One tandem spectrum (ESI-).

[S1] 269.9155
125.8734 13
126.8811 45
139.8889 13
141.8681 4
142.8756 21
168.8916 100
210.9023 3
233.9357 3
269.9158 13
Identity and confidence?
Reads as inorganic or metal-containing ion.
